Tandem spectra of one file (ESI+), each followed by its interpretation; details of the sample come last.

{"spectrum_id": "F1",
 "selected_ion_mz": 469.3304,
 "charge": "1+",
 "peak_list": [[90.976, 607], [95.085, 907, "C7H11+"], [119.085, 634, "C9H11+"], [155.010, 672], [189.164, 1102, "C14H21+"], [271.206, 539, "C19H27O+"], [277.198, 672], [316.345, 598], [403.652, 520], [423.325, 1016, "C29H43O2+"], [451.320, 688, "C30H43O3+"], [469.331, 9999, "C30H45O4+ (precursor)"]]}
Likely formula C30H44O4 ([M+H]+, ion C30H45O4+). (p = 0.70). Observed at 6.7 min.
Chance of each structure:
3-oxoglycyrrhetinic acid, CC1(C(=O)O)CCC2(C)CCC3(C)C(=CC(=O)C4C5(C)CCC(=O)C(C)(C)C5CCC43C)C2C1 as [M+H]+ (0.31)
CC1CCC2(C(=O)O)CCC3(C)C(=CC(=O)C4C5(C)CC6OC6C(C)(C)C5CCC43C)C2C1C as [M+H]+ (0.05)
CC1CCC23CCC4(C)C5(C)CCC6C(C)(CCC(O)C6(C)C)C5=CC(=O)C4(OC2=O)C3C1C as [M+H]+ (0.04)
Quillaic acid, CC1(C)CCC2(C(=O)O)C(O)CC3(C)C(=CCC4C5(C)CCC(O)C(C)(C=O)C5CCC43C)C2C1 as [M+H-H2O]+ (0.04)
not listed (0.56)

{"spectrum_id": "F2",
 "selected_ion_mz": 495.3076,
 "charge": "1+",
 "peak_list": [[67.054, 293], [69.070, 226], [81.070, 853, "C6H9+"], [83.085, 218], [90.977, 301], [95.085, 1141, "C7H11+"], [98.984, 4846, "H4O4P+"], [109.101, 501, "C8H13+"], [125.858, 229], [155.010, 9999, "C3H8O5P+"], [173.021, 2196, "C3H10O6P+"], [177.229, 225], [229.047, 1520, "C6H14O7P+"], [317.136, 238], [427.283, 280], [427.482, 221]]}
Likely formula C24H47O8P ([M+H]+, ion C24H48O8P+). Class: Glycerophospholipids. (p = 0.99). Observed at 6.7 min.

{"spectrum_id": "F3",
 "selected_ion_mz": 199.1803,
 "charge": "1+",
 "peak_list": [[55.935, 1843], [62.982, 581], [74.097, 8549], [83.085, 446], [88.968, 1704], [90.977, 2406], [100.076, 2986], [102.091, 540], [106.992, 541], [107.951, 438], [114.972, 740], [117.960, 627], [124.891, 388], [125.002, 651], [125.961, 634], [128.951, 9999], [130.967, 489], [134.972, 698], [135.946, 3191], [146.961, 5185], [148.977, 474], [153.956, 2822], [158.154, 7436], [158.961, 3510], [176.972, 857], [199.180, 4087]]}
Ion formula probably C11H23N2O+. Much of the strong signal is not assigned to this ion. Observed at 6.8 min.

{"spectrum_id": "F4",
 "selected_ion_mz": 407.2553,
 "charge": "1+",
 "peak_list": [[55.055, 204], [67.055, 752, "C5H7+"], [69.070, 659, "C5H9+"], [81.070, 1114, "C6H9+"], [83.086, 845, "C6H11+"], [90.977, 829], [95.085, 1824, "C7H11+"], [97.101, 355], [107.085, 215], [109.101, 1182, "C8H13+"], [113.000, 9999, "CH6O4P+"], [121.101, 534, "C9H13+"], [123.117, 517, "C9H15+"], [169.026, 9223, "C4H10O5P+"], [187.036, 1394, "C4H12O6P+"], [201.164, 334], [220.935, 444]]}
Likely formula C20H39O6P ([M+H]+, ion C20H40O6P+). (p = 0.79). Observed at 6.8 min.
Chance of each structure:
CCCCCCCCCCCCCCCC(=O)OCC1COP(=O)(OC)O1 as [M+H]+ (in silico) (0.16)
CCCCCCCCCCCCCCCC(=O)OCC(O)COP(=O)(O)OC as [M+H-H2O]+ (0.09)
not listed (0.75)

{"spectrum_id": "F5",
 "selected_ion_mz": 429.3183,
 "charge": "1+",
 "peak_list": [[80.948, 290], [90.976, 359], [115.037, 3283, "C3H8NaO3+"], [149.096, 3174, "C10H13O+"], [271.781, 218], [311.294, 813, "C20H39O2+"], [429.319, 9999, "C22H46NaO6+ (precursor)"]]}
Likely formula C22H46O6 ([M+Na]+, ion C22H46NaO6+). A better scan would help confirm this. (p = 0.89). Observed at 6.8 min.

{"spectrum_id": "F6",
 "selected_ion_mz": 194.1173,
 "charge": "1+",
 "peak_list": [[58.066, 1804, "C3H8N+"], [89.060, 111], [107.049, 225, "C7H7O+"], [111.968, 116], [116.968, 282], [135.044, 5497, "C8H7O2+"], [136.047, 262], [194.117, 9999, "C11H16NO2+ (precursor)"]]}
Tentatively (4-carboxyphenyl)methyl-trimethylazanium, C[N+](C)(C)Cc1ccc(C(=O)O)cc1 (C11H16NO2, [M]+). (p = 0.58). Observed at 6.8 min.
Chance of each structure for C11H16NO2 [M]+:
(4-carboxyphenyl)methyl-trimethylazanium, C[N+](C)(C)Cc1ccc(C(=O)O)cc1 (0.58)
(3-carboxyphenyl)methyl-trimethylazanium, C[N+](C)(C)Cc1cccc(C(=O)O)c1 (0.06)
not listed (0.36)

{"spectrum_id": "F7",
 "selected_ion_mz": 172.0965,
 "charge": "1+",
 "peak_list": [[72.045, 1567, "C3H6NO+"], [83.086, 436, "C6H11+"], [86.060, 382], [87.044, 9999, "C4H7O2+"], [88.953, 1247], [89.071, 2595], [90.903, 222], [122.019, 1010], [130.061, 394], [131.930, 387], [132.003, 378], [148.977, 823], [149.940, 1186], [150.014, 1742], [172.097, 2568, "C8H14NO3+ (precursor)"]]}
Ion formula probably C8H14NO3+. (p = 0.72). Observed at 6.8 min.

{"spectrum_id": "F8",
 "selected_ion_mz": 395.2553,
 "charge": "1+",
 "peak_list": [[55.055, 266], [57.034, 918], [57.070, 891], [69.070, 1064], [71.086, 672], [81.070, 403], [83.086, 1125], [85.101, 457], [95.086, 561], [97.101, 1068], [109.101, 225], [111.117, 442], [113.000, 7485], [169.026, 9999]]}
Tentative formulas, best first: C19H40O6P+ (score 0.74, explains 100%); C24H36NaO3+ (score 0.08, explains 98%). The first would be C19H39O6P as [M+H]+. Assuming C19H40O6P+: assigned ions: 169.026 C4H10O5P+, 113.000 CH6O4P+, 111.117 C8H15+, 97.101 C7H13+, 95.086 C7H11+, 85.101 C6H13+, 83.086 C6H11+, 81.070 C6H9+, 71.086 C5H11+, 69.070 C5H9+, 57.070 C4H9+, 57.034 C3H5O+. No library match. Observed at 6.8 min.

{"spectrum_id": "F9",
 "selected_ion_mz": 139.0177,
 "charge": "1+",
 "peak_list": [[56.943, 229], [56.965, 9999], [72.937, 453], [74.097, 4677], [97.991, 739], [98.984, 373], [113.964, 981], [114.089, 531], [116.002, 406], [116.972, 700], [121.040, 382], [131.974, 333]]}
Reads as inorganic or metal-containing ion. (p = 0.80). Observed at 6.9 min.

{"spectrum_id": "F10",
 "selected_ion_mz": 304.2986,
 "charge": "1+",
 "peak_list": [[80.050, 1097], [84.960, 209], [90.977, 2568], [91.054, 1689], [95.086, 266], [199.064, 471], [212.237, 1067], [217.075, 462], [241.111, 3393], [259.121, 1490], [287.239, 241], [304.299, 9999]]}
Ion formula probably C21H38N+. Observed at 6.9 min.

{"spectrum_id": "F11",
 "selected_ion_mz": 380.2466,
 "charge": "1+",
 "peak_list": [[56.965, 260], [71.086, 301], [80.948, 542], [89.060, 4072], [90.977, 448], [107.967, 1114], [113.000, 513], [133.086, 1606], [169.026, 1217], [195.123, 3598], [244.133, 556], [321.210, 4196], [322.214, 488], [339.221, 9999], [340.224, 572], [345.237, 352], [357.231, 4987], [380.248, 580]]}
By mass alone: 133.086 C6H13O3+, 89.060 C4H9O2+. No formula scored well. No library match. Observed at 6.9 min.

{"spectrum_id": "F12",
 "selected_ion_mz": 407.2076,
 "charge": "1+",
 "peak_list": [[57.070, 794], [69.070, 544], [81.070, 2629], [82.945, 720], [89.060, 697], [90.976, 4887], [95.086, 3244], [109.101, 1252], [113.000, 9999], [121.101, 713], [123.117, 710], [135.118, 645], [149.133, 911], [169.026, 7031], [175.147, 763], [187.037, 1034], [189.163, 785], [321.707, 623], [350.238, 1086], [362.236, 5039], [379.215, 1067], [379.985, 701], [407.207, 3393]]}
By mass alone: 149.133 C11H17+, 123.117 C9H15+, 121.101 C9H13+, 109.101 C8H13+, 95.086 C7H11+, 89.060 C4H9O2+, 81.070 C6H9+, 69.070 C5H9+, 57.070 C4H9+. No formula scored well. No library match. Observed at 6.9 min.

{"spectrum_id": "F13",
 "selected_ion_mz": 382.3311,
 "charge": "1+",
 "peak_list": [[59.061, 578], [67.054, 610, "C5H7+"], [71.086, 6528, "C5H11+"], [80.948, 1180], [83.086, 990, "C6H11+"], [87.044, 1128, "C4H7O2+"], [88.112, 9999, "C5H14N+"], [89.060, 1167], [93.070, 798, "C7H9+"], [95.085, 1027, "C7H11+"], [101.136, 663], [107.085, 908, "C8H11+"], [113.000, 1189], [121.101, 1660, "C9H13+"], [135.117, 1039, "C10H15+"], [169.025, 3325], [201.115, 1258], [216.102, 870], [244.134, 7900], [245.137, 6362], [258.222, 1504], [276.231, 6450], [364.322, 9267, "C23H42NO2+"], [365.323, 1681]]}
Likely formula C23H43NO3 ([M+H]+, ion C23H44NO3+). (p = 0.79). Observed at 6.9 min.

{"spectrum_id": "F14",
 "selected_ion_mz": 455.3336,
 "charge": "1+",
 "peak_list": [[115.037, 3601, "C3H8NaO3+"], [363.286, 246, "C21H40NaO3+"], [455.334, 9999, "C24H48NaO6+ (precursor)"]]}
Likely formula C24H48O6 ([M+Na]+, ion C24H48NaO6+). (p = 1.00). Observed at 6.9 min.

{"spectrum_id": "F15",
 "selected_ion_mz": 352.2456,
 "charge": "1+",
 "peak_list": [[77.903, 270], [79.054, 291], [80.948, 3403], [81.019, 9999, "CH5O4+"], [90.977, 3230], [94.026, 2356, "C3H5NNaO+"], [100.867, 245], [107.967, 416], [108.042, 437, "C4H7NNaO+"], [122.057, 365], [139.936, 327], [150.089, 2019, "C7H13NNaO+"], [158.965, 1030], [165.112, 1894, "C7H17O4+"], [180.100, 550, "C8H15NNaO2+"], [194.115, 7245, "C9H17NNaO2+"], [210.110, 1711, "C9H17NNaO3+"], [226.951, 346], [230.140, 404, "C11H20NO4+"]]}
Likely formula C18H35NO4 ([M+Na]+, ion C18H35NNaO4+). (p = 0.76). Observed at 7.0 min.
Chance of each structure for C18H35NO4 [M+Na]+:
CCCCCCCCC1OOC(CCCCCCCC(N)=O)O1 (in silico) (0.18)
not listed (0.82)

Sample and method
Source: Mus musculus
Instrument: Q Exactive
Preparation in this study: Mouse feces extracts analysed by C18 reversed-phase UHPLC on a Thermo Q Exactive, positive polarity LC-MS/MS.
Medium: normal chow diet
Genotype: Fpr1 knockout
Material: feces
Study: SEED - Fpr1
Keywords: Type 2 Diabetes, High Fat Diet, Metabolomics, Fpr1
